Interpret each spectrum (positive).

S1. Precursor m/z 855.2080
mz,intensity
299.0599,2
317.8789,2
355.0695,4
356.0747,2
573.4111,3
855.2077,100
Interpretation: Best ion formula, uncertain: C42H40NaO18+. A better scan would help confirm this. Elutes at 10.9 min.
Peak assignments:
m/z 855.2077 precursor
m/z 356.0747 C15H16O10+•
m/z 355.0695 C8H19O15+
m/z 299.0599 C9H15O11+

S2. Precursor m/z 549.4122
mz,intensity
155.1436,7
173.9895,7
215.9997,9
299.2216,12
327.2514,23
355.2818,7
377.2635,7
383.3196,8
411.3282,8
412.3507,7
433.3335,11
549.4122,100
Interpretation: Best ion formula, uncertain: C31H58NaO6+. A better scan would help confirm this. Elutes at 11.1 min.

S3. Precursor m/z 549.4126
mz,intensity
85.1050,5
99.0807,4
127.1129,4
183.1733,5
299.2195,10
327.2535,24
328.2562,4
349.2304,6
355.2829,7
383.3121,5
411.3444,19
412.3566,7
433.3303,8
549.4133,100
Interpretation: Best ion formula, uncertain: C31H58NaO6+. Elutes at 11.2 min.
Peak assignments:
m/z 549.4133 precursor
m/z 433.3303 C25H46NaO4+
m/z 383.3121 C21H44NaO4+
m/z 327.2535 C19H35O4+
m/z 299.2195 C15H32NaO4+
m/z 183.1733 C12H23O+
m/z 99.0807 C6H11O+

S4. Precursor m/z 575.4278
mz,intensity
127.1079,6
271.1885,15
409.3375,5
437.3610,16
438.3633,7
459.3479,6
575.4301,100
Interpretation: Ion C33H60NaO6+, likely [M+Na]+ of C33H60O6; structure open. Likely class: Glycerolipids. A better scan would help confirm this. Elutes at 11.2 min.
Peak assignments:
m/z 575.4301 precursor
m/z 271.1885 C13H28NaO4+

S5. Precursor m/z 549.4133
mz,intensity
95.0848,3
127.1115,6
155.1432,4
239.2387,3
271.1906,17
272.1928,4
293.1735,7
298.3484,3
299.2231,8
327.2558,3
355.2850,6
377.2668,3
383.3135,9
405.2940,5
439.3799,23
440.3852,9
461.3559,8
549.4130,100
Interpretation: Best ion formula, uncertain: C31H58NaO6+. Elutes at 11.2 min.
Peak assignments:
m/z 549.4130 precursor
m/z 439.3799 C27H51O4+
m/z 377.2668 C21H38NaO4+
m/z 355.2850 C21H39O4+
m/z 271.1906 C15H27O4+
m/z 155.1432 C10H19O+
m/z 127.1115 C8H15O+
m/z 95.0848 C7H11+

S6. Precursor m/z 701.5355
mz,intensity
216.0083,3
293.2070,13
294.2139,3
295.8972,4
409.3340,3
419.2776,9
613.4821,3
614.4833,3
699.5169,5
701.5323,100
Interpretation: Best ion formula, uncertain: C41H74NaO7+. Elutes at 11.6 min.
Peak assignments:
m/z 701.5323 precursor
m/z 293.2070 C16H30NaO3+

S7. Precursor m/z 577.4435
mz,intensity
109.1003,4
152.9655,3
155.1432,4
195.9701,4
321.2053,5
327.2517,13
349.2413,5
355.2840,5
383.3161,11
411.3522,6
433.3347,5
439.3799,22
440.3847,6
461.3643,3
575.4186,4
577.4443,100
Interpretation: Best ion formula, uncertain: C33H62NaO6+. Elutes at 11.6 min.
Peak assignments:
m/z 577.4443 precursor
m/z 439.3799 C27H51O4+
m/z 383.3161 C23H43O4+
m/z 355.2840 C21H39O4+
m/z 155.1432 C10H19O+
m/z 109.1003 C8H13+

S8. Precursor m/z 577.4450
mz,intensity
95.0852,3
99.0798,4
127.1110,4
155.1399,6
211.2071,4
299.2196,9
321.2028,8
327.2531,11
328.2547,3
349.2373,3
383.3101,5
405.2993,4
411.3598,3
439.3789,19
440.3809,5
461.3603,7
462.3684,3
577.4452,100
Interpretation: Best ion formula, uncertain: C33H62NaO6+. Elutes at 11.7 min.
Peak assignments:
m/z 577.4452 precursor
m/z 461.3603 C27H50NaO4+
m/z 439.3789 C27H51O4+
m/z 411.3598 C27H48NaO+
m/z 405.2993 C23H42NaO4+
m/z 327.2531 C19H35O4+
m/z 321.2028 C17H30NaO4+
m/z 299.2196 C15H32NaO4+
m/z 127.1110 C8H15O+
m/z 99.0798 C6H11O+
m/z 95.0852 C7H11+

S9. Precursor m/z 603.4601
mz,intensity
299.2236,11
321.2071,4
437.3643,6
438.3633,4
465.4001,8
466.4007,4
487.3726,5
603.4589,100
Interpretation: Composition C35H64NaO6+; not identified further. A better scan would help confirm this. Elutes at 11.7 min.

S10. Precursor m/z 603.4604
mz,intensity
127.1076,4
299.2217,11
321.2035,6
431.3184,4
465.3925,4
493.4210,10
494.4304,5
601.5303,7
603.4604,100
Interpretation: Best ion formula, uncertain: C35H64NaO6+. Elutes at 11.7 min.
Peak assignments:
m/z 603.4604 precursor
m/z 493.4210 C29H58NaO4+
m/z 321.2035 C17H30NaO4+
m/z 299.2217 C17H31O4+

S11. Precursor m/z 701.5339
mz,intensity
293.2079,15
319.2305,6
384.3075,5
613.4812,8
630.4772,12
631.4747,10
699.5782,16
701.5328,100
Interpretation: Best ion formula, uncertain: C41H74NaO7+. A better scan would help confirm this. Elutes at 11.8 min.

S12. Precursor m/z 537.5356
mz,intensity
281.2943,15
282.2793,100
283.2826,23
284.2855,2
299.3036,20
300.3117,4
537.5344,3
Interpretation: [M+H]+ of C34H68N2O2; a weak lead is N-[2-(hexadecanoylamino)ethyl]hexadecanamide, CCCCCCCCCCCCCCCC(=O)NCCNC(=O)CCCCCCCCCCCCCCC or something close to it. Likely class: Fatty Acyls. Elutes at 11.9 min.
Peak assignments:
m/z 537.5344 precursor
m/z 282.2793 C18H36NO+
m/z 281.2943 C18H37N2+
Candidates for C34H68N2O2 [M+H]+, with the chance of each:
N-[2-(hexadecanoylamino)ethyl]hexadecanamide, CCCCCCCCCCCCCCCC(=O)NCCNC(=O)CCCCCCCCCCCCCCC, p=0.68
other, p=0.32

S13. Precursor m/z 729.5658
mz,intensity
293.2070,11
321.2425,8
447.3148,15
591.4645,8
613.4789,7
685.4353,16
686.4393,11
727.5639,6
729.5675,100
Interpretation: Best ion formula, uncertain: C43H78NaO7+. A better scan would help confirm this. Elutes at 12.1 min.

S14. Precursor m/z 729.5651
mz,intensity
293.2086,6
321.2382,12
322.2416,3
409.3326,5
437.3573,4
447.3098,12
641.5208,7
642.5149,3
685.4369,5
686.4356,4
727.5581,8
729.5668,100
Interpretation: Best ion formula, uncertain: C43H78NaO7+. Elutes at 12.1 min.
Peak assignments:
m/z 729.5668 precursor
m/z 437.3573 C25H50NaO4+
m/z 409.3326 C25H45O4+
m/z 321.2382 C18H34NaO3+
m/z 293.2086 C16H30NaO3+

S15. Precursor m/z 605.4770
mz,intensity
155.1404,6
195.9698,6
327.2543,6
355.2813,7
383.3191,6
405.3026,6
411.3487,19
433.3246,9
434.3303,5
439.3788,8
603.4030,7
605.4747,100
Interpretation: Composition C35H66NaO6+; not identified further. A better scan would help confirm this. Elutes at 12.2 min.

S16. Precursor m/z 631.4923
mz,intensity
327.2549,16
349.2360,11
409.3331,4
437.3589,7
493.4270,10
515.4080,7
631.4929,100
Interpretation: Composition C37H68NaO6+; not identified further. Likely class: Glycerolipids. Elutes at 12.3 min.
Peak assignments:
m/z 631.4929 precursor
m/z 515.4080 C31H56NaO4+
m/z 493.4270 C31H57O4+
m/z 437.3589 C25H50NaO4+

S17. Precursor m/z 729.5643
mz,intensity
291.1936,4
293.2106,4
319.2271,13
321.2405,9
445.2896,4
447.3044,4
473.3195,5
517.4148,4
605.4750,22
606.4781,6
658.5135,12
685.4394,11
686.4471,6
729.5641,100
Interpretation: Formula candidates: C40H77N2O9+ (78% of fragment height). Elutes at 12.4 min.

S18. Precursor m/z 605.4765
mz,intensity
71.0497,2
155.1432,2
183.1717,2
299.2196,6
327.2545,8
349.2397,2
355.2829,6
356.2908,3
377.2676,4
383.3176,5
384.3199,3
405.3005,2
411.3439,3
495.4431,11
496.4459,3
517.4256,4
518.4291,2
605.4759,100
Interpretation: Composition C35H66NaO6+; not identified further. Likely class: Glycerolipids. Elutes at 12.4 min.
Peak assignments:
m/z 605.4759 precursor
m/z 517.4256 C33H57O4+ (C2H9NaO2 lost)
m/z 411.3439 C23H48NaO4+
m/z 377.2676 C21H38NaO4+
m/z 327.2545 C19H35O4+
m/z 299.2196 C15H32NaO4+
m/z 155.1432 C10H19O+
m/z 71.0497 C4H7O+

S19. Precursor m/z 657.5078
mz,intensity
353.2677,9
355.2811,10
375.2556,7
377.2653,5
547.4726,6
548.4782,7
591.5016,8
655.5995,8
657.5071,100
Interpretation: Ion C39H70NaO6+, likely [M+Na]+ of C39H70O6; structure open. Likely class: Glycerolipids. Elutes at 12.4 min.
Peak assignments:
m/z 657.5071 precursor
m/z 547.4726 C35H63O4+
m/z 377.2653 C21H38NaO4+
m/z 355.2811 C19H40NaO4+

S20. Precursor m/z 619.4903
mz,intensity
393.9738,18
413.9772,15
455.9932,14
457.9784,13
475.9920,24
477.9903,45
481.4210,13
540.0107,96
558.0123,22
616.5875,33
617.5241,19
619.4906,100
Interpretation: Composition C36H68NaO6+; not identified further. A better scan would help confirm this. Much of the strong signal is not assigned to this ion. Elutes at 12.6 min.

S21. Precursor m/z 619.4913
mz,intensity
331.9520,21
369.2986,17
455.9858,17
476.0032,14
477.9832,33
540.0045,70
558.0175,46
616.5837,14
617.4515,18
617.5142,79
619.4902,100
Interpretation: Composition C36H68NaO6+; not identified further. A better scan would help confirm this. Much of the strong signal is not assigned to this ion. Elutes at 12.7 min.

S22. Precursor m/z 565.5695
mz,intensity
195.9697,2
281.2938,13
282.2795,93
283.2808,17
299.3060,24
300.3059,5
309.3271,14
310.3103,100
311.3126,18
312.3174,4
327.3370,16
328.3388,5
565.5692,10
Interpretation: [M+H]+ of C36H72N2O2; probably N-[2-(hexadecanoylamino)ethyl]octadecanamide, CCCCCCCCCCCCCCCCCC(=O)NCCNC(=O)CCCCCCCCCCCCCCC or a near isomer. Likely class: Fatty Acyls. Elutes at 13.1 min.
Peak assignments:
m/z 565.5692 precursor
m/z 327.3370 C20H43N2O+
m/z 310.3103 C20H40NO+
m/z 309.3271 C20H41N2+
m/z 299.3060 C18H39N2O+
m/z 282.2795 C18H36NO+
m/z 281.2938 C18H37N2+
Candidates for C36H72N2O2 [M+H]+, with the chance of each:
N-[2-(hexadecanoylamino)ethyl]octadecanamide, CCCCCCCCCCCCCCCCCC(=O)NCCNC(=O)CCCCCCCCCCCCCCC, p=0.73
other, p=0.27

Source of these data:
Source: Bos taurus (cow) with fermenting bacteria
Mass spectrometer: maXis
Brand: Horizon
Method: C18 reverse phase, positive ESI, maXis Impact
Extract: ethanol-water (9:1)
Material: organic milk
Project: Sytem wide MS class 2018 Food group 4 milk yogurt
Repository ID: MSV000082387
